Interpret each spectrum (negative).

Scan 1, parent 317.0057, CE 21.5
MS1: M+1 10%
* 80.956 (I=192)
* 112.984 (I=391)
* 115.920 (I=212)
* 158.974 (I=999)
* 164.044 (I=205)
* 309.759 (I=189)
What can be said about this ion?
Reads as inorganic or metal-containing ion. This scan alone may not settle the call. Estimated probability 0.78. tR 25.8 min.

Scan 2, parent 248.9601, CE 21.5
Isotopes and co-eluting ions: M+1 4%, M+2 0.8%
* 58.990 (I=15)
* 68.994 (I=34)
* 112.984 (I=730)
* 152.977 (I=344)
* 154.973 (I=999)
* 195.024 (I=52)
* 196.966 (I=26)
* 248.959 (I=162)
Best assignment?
Reads as inorganic or metal-containing ion. Estimated probability 0.80. tR 25.8 min.

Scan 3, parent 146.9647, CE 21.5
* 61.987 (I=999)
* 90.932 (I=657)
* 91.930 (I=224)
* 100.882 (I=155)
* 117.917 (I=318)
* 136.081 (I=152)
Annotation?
Reads as inorganic or metal-containing ion. Estimated probability 0.80. The spectrum may be mixed. tR 25.8 min.

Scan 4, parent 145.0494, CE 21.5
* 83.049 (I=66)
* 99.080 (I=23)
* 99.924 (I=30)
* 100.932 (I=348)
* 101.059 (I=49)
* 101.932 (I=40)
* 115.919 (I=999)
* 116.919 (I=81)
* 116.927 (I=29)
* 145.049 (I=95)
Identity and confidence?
Reads as inorganic or metal-containing ion. Estimated probability 0.80. The spectrum may be mixed. tR 25.9 min.

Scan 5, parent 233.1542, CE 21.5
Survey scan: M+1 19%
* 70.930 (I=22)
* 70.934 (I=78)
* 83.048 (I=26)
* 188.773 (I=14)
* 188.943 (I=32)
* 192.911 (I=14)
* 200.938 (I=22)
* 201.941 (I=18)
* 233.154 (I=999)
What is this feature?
Reads as inorganic or metal-containing ion. This scan alone may not settle the call. Estimated probability 0.78. tR 25.9 min.

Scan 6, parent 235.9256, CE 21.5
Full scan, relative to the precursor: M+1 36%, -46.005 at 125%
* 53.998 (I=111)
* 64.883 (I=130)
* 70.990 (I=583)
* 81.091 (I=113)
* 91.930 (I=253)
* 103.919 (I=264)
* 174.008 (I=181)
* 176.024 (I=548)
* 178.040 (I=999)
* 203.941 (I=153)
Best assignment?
Reads as inorganic or metal-containing ion. This scan alone may not settle the call. Estimated probability 0.78. tR 25.9 min.

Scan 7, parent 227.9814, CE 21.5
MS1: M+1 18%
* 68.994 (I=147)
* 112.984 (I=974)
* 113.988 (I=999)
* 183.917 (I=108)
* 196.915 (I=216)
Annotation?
Reads as inorganic or metal-containing ion. Estimated probability 0.80. tR 25.9 min.

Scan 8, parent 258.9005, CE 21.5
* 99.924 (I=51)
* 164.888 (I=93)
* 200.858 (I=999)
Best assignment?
Reads as inorganic or metal-containing ion. This scan alone may not settle the call. Estimated probability 0.78. tR 25.9 min.

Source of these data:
Organism or sample type: Solanum lycopersicum
Acquired on: Thermo Q Exactive Plus Orbitrap
Preparation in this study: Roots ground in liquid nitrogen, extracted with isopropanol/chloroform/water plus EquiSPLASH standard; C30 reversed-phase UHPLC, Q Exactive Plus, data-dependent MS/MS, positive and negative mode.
Sample: material: roots; method: C30 reversed phase, negative mode; extract: isopropanol/chloroform/methanol lipid extraction; treatment: hypoxia (48 h waterlogging); strain: Moneymaker
Study: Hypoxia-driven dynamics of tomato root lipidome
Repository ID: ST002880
